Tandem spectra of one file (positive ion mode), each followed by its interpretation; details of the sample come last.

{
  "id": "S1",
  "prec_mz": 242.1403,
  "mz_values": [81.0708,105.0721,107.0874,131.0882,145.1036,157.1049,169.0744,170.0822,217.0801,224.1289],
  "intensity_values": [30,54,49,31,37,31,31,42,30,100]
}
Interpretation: Mass differences fit H2O to 224.1289. Small ions: 81.0708 C6H9+. Formula: undetermined. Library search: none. RT 5.2 min.

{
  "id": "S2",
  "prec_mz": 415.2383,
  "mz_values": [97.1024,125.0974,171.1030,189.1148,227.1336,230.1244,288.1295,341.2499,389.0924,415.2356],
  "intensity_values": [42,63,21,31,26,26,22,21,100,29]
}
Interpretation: Best ion formula, uncertain: C21H35O8+. A better scan would help confirm this. Much of the strong signal is not assigned to this ion. RT 4.8 min.

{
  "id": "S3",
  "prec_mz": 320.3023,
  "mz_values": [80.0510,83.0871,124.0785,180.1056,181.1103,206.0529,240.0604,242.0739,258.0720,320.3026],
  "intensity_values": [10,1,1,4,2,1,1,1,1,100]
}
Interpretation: Small ions: 83.0871 C6H11+, 80.0510 C5H6N+. Formula: undetermined. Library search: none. RT 5.3 min.

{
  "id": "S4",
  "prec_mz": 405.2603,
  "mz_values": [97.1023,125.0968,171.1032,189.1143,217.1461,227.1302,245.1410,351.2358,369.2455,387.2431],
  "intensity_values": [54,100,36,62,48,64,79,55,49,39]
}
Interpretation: Best ion formula, uncertain: C24H37O5+. A better scan would help confirm this. RT 4.6 min.

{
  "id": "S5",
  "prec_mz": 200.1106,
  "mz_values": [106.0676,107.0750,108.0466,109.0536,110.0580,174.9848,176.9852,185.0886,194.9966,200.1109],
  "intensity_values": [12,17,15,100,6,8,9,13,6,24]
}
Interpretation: Ranked ion formulas (unconfirmed): C10H18NOS+ (64% of fragment height). Under C10H18NOS+: peaks explained: 108.0466 C3H10NOS+, 106.0676 C4H12NS+. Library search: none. RT 5.1 min.

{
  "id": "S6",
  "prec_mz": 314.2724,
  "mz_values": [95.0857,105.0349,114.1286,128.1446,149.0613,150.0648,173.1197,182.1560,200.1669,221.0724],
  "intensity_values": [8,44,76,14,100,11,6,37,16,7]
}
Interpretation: Best ion formula, uncertain: C18H36NO3+. A better scan would help confirm this. Much of the strong signal is not assigned to this ion. RT 4.7 min.

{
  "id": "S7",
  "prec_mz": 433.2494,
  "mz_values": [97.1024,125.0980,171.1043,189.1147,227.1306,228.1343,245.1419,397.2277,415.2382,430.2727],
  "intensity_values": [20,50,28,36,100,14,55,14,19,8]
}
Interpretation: Best ion formula, uncertain: C21H37O9+. A better scan would help confirm this. Much of the strong signal is not assigned to this ion. RT 4.8 min.

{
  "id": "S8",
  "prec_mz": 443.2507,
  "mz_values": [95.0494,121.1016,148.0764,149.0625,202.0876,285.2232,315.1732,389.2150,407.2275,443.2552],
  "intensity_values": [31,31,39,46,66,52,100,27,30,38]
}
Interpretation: Mass differences fit 2 H2O to 407.2275, 3 H2O to 389.2150. Small ions: 121.1016 C9H13+. Formula: undetermined. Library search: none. RT 5.1 min.

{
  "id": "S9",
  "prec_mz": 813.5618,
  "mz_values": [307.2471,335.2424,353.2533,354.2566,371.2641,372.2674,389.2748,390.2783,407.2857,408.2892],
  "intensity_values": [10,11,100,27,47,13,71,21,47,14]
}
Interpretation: Composition C48H77O10+; not identified further. RT 4.9 min.

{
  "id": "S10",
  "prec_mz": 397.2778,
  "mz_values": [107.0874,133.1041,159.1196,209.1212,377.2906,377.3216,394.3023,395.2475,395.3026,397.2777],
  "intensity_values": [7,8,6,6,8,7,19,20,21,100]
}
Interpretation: Formula: undetermined. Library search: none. RT 5.1 min.

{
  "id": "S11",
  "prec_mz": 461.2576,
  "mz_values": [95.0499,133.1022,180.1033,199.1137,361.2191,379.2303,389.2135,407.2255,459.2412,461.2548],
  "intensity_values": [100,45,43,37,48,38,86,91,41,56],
  "label": ["C6H7O+","C10H13+","","C14H15O+","","C25H31O3+","C26H29O3+","C26H31O4+","","precursor"]
}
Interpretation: Likely formula C26H36O7 ([M+H]+, ion C26H37O7+). RT 4.7 min.
Chance of each structure for C26H36O7 [M+H]+: Tridesacetoxykhivorin, CC1(C)C(O)CC(O)C2(C)C1CC(O)C1(C)C2CCC2(C)C(c3ccoc3)OC(=O)C3OC321 0.13; CC1(C)C(O)CC(O)C2(C)C1CC(=O)C1(C)C2CCC2(C)C(c3ccoc3)OC(=O)CC21O 0.04; something else 0.83

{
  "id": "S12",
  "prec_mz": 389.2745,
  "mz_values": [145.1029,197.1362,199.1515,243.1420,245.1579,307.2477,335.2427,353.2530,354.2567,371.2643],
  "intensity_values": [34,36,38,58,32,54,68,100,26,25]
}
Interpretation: Mass differences fit H2O to 371.2643, 2 H2O to 353.2530, 3 H2O to 335.2427. Ranked ion formulas (unconfirmed): C21H41O4S+ (100% of fragment height). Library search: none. RT 4.9 min.

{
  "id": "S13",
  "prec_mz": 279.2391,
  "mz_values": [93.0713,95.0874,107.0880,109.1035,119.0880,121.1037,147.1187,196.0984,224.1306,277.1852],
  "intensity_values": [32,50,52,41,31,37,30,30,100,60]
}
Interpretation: Formula: undetermined. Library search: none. RT 5.4 min.

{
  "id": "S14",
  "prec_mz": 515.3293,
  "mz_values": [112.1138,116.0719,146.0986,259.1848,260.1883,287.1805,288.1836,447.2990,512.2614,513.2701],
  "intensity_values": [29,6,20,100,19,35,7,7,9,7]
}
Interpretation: Likely formula C28H42N4O5 ([M+H]+, ion C28H43N4O5+). Much of the strong signal is not assigned to this ion. RT 4.9 min.

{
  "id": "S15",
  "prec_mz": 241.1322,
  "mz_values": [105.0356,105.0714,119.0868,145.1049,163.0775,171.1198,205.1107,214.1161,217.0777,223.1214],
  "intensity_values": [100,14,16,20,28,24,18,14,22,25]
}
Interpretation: Mass differences fit H2O to 223.1214, 2 H2O to 205.1107. Formula: undetermined. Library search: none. RT 5.1 min.

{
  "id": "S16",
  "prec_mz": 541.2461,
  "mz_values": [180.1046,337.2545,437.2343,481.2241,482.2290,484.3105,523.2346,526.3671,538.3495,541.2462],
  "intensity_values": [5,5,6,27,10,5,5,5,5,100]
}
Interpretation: Mass differences fit H2O to 523.2346, C2H4O2 to 481.2241. Formula: undetermined. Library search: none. RT 4.7 min.

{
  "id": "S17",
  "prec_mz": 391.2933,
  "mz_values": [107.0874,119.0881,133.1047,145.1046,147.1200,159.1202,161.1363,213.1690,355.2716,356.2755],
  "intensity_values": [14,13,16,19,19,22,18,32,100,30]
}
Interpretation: Mass differences fit 2 H2O to 355.2716. Formula: undetermined. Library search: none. RT 5.2 min.

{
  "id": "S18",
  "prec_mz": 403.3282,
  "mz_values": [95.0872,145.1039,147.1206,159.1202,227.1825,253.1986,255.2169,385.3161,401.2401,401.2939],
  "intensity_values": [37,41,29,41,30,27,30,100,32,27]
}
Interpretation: Mass differences fit H2O to 385.3161. Small ions: 95.0872 C7H11+. Formula: undetermined. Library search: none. RT 5.1 min.

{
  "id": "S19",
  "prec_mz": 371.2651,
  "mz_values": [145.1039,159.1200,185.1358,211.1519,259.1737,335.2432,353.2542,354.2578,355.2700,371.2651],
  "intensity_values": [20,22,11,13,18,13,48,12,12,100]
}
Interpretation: Mass differences fit H2O to 353.2542, 2 H2O to 335.2432. Ranked ion formulas (unconfirmed): C21H39O3S+ (100% of fragment height). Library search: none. RT 5.1 min.

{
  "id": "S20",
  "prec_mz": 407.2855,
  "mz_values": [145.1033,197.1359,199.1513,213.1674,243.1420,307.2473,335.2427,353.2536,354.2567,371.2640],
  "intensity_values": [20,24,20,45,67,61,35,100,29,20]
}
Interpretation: Mass differences fit 2 H2O to 371.2640, 3 H2O to 353.2536. Formula: undetermined. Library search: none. RT 4.9 min.

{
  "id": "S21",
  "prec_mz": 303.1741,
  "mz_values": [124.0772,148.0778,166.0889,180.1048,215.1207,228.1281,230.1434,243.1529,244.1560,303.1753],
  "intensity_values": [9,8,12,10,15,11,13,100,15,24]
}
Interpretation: Mass differences fit C2H4O2 to 243.1529. Ranked ion formulas (unconfirmed): C14H27N2O3S+ (94% of fragment height). If right, neutral C14H26N2O3S, [M+H]+. Under C14H27N2O3S+: fragment formulas: 243.1529 C12H23N2OS+, 215.1207 C10H19N2OS+, 180.1048 C7H18NO2S+, 166.0889 C6H16NO2S+, 148.0778 C6H14NOS+, 124.0772 C7H10NO+. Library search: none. RT 4.7 min.

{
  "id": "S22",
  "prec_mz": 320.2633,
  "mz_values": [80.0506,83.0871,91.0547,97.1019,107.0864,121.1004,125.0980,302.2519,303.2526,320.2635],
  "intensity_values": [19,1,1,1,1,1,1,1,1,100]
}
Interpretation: Small ions: 107.0864 C8H11+, 97.1019 C7H13+, 83.0871 C6H11+, 80.0506 C5H6N+. Formula: undetermined. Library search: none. RT 4.9 min.

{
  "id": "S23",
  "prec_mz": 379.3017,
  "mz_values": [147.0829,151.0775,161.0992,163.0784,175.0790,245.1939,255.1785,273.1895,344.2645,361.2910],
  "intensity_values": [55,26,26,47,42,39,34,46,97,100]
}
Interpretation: Best ion formula, uncertain: C22H39N2O3+. Much of the strong signal is not assigned to this ion. RT 4.8 min.

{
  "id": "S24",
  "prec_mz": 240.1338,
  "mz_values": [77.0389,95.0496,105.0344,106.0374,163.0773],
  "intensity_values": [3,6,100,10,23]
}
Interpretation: Ranked ion formulas (unconfirmed): C11H18N3O3+ (82% of fragment height). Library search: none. RT 4.6 min.

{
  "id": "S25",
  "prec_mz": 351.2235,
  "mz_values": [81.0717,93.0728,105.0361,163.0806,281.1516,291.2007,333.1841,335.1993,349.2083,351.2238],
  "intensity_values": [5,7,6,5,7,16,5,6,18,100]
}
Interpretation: Mass differences fit C2H4O2 to 291.2007. Formula: undetermined. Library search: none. RT 5.5 min.

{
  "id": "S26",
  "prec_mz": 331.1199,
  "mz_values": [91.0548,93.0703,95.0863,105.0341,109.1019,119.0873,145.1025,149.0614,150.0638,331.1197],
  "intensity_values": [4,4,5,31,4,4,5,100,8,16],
  "label": ["","C7H9+","C7H11+","C7H5O+","","","C11H13+","C9H9O2+","","precursor"]
}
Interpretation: Likely formula C18H18O6 ([M+H]+, ion C18H19O6+). RT 4.7 min.
Chance of each structure for C18H18O6 [M+H]+: O=C(OCCOOCCOC(=O)c1ccccc1)c1ccccc1 (in silico) 0.11; O=C(OCCOCCOC(=O)c1ccccc1O)c1ccccc1 (in silico) 0.04; something else 0.85

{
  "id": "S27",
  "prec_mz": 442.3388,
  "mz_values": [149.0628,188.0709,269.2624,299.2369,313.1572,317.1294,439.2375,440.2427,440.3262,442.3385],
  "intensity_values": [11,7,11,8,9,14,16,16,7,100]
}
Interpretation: Formula: undetermined. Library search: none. RT 5.0 min.

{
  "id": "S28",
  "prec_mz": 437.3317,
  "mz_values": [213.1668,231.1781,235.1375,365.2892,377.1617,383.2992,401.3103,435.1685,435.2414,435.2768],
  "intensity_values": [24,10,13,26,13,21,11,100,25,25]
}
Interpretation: Mass differences fit 2 H2O to 401.3103, 3 H2O to 383.2992. Formula: undetermined. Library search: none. RT 4.8 min.

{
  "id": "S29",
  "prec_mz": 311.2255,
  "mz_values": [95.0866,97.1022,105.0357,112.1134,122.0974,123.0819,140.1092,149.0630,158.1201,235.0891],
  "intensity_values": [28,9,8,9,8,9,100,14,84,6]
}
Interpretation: Best ion formula, uncertain: C18H31O4+. A better scan would help confirm this. Much of the strong signal is not assigned to this ion. RT 5.0 min.

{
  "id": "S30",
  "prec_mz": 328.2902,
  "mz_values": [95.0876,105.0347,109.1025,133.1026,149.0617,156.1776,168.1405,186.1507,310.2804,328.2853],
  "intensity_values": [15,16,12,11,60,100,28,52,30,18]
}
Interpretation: Mass differences fit H2O to 310.2804. Small ions: 109.1025 C8H13+. Formula: undetermined. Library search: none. RT 4.9 min.

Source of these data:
Source: Homo sapiens
Instrument: impact
Clinical group: type 1 diabetes
Material: feces
Extract: methanol-water (1:1)
Method: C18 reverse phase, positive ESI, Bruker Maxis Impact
Data set: SEED Grants - - Fecal
Tags: GNPS, SEED Grants, Metabolomics, Fecal
